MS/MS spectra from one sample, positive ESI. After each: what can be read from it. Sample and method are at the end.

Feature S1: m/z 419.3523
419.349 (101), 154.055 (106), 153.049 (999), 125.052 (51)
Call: Best ion formula, uncertain: C27H47O3+. Some main peaks are unassigned, so the spectrum may be mixed. Observed at 615 s.

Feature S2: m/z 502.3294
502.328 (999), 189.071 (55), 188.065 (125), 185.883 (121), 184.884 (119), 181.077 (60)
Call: Ion formula C31H45NNaO3+; adduct and structure open. Another ion of the same compound would help confirm this. Observed at 508 s.

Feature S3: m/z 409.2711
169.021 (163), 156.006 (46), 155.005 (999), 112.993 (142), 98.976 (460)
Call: Ion formula C20H42O6P+; adduct and structure open. A better scan would help confirm this. Observed at 492 s.

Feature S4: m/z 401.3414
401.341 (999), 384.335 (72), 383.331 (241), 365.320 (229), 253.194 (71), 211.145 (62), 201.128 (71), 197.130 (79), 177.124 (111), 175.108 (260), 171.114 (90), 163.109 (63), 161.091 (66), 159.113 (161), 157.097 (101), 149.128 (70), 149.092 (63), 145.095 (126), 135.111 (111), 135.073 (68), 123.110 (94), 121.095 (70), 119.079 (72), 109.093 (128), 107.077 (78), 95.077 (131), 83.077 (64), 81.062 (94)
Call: Ion formula C27H45O2+; adduct and structure open. Observed at 551 s.

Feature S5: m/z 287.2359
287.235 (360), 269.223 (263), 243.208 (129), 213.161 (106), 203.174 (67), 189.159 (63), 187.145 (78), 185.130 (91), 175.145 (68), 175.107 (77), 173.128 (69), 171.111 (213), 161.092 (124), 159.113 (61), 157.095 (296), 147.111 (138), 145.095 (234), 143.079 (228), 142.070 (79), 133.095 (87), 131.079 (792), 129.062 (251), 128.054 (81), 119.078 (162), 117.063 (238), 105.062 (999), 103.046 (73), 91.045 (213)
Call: Best ion formula, uncertain: C20H31O+. A better scan would help confirm this. Some main peaks are unassigned, so the spectrum may be mixed. Observed at 481 s.

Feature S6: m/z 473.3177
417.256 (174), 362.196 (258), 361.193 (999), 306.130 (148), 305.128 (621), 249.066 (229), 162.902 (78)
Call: Tentative formulas, best first: C31H41N2O2+ 0.10. Mass differences fit C4H8 to 417.256. Observed at 563 s.

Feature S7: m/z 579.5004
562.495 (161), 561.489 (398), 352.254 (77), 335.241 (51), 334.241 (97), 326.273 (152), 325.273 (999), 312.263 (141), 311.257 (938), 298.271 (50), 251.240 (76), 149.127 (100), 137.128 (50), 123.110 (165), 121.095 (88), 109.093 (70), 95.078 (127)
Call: Tentative formulas, best first: C36H67O5+ 0.61. Top candidate: [M+H]+ of C36H66O5. If C36H67O5+: main product ions: 561.489 C36H65O4+, 325.273 C20H37O3+, 311.257 C19H35O3+. Mass differences fit H2O to 561.489. Observed at 610 s.

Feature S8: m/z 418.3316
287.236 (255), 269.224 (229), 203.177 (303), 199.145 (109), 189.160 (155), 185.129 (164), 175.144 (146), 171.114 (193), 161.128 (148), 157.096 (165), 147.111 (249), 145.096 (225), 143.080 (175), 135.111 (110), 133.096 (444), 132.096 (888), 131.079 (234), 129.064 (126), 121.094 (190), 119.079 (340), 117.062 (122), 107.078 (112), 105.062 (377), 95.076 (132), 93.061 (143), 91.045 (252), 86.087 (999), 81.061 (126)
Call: Ion formula C26H44NO3+; adduct and structure open. A better scan would help confirm this. Some main peaks are unassigned, so the spectrum may be mixed. Observed at 483 s.

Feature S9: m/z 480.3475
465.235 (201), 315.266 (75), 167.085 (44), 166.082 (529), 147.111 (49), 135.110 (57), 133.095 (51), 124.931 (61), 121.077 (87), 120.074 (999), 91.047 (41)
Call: Ion formula C31H46NO3+; adduct and structure open. A better scan would help confirm this. Some main peaks are unassigned, so the spectrum may be mixed. Observed at 507 s.

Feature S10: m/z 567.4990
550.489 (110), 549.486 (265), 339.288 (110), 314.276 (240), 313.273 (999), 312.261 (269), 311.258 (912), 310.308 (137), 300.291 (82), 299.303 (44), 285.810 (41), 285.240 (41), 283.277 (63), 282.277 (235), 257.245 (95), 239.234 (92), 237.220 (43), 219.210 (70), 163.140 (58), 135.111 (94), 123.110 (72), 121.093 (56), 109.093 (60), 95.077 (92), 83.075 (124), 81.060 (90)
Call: Tentative formulas, best first: C35H67O5+ 0.88. Top candidate: [M+H]+ of C35H66O5. If C35H67O5+: fragment formulas: 549.486 C35H65O4+, 339.288 C21H39O3+, 313.273 C19H37O3+, 311.258 C19H35O3+, 219.210 C16H27+. Observed at 598 s.

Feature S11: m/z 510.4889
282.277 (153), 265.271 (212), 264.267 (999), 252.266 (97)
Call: Best ion formula, uncertain: C32H64NO3+. Another ion of the same compound would help confirm this. Observed at 623 s.

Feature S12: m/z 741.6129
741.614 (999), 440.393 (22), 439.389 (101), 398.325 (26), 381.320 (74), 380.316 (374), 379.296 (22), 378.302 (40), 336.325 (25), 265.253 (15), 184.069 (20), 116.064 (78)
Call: Best ion formula, uncertain: C42H84NaO8+. The selected precursor is its M+2 isotope peak. Observed at 525 s.

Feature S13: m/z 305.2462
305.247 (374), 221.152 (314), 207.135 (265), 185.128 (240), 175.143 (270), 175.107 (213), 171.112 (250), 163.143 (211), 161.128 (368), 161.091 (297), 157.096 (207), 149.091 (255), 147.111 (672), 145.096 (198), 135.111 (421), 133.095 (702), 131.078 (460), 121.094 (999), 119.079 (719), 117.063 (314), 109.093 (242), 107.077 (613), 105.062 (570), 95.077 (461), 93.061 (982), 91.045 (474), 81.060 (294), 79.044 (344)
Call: Unassigned. Observed at 479 s.

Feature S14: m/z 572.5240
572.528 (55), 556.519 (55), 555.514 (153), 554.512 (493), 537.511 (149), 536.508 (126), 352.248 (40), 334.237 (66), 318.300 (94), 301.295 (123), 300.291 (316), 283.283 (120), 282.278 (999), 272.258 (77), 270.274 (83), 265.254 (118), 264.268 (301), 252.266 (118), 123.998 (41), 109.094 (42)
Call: Ion formula C34H70NO5+; adduct and structure open. Observed at 608 s.

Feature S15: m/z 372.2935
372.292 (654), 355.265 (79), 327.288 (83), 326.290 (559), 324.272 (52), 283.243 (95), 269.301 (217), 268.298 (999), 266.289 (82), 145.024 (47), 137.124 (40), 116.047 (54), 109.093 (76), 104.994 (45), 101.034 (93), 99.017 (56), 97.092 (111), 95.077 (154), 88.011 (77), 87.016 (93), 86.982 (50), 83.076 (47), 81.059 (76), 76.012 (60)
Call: Ion formula C21H42NO2S+; adduct and structure open. Observed at 493 s.

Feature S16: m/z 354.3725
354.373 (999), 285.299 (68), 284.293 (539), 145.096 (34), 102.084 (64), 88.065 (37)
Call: Best ion formula, uncertain: C23H48NO+. Observed at 585 s.

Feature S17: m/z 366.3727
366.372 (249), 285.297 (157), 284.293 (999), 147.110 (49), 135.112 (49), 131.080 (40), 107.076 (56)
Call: Ion formula C24H48NO+; adduct and structure open. A better scan would help confirm this. Observed at 591 s.

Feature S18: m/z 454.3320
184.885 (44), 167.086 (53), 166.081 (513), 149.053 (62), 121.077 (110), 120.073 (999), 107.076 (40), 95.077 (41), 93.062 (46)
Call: Ion formula C29H44NO3+; adduct and structure open. A better scan would help confirm this. Some main peaks are unassigned, so the spectrum may be mixed. Observed at 496 s.

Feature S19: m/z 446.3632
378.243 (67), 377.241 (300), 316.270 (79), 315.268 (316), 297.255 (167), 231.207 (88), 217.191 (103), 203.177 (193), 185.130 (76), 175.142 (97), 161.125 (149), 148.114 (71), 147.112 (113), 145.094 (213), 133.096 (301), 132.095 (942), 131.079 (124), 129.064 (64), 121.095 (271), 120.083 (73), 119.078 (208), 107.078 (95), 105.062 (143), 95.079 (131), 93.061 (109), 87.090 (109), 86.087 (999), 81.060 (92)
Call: Ion formula C28H48NO3+; adduct and structure open. A better scan would help confirm this. Some main peaks are unassigned, so the spectrum may be mixed. Observed at 508 s.

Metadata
Organism: Kyphosus vaigiensis
Instrument: maXis
Study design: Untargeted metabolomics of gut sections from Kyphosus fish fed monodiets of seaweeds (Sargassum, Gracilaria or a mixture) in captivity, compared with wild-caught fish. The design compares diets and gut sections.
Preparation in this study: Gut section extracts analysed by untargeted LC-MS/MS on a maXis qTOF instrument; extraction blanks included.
Setting: farmed
Material: gut (foregut or midgut)
Treatment: Gracilaria diet
Study: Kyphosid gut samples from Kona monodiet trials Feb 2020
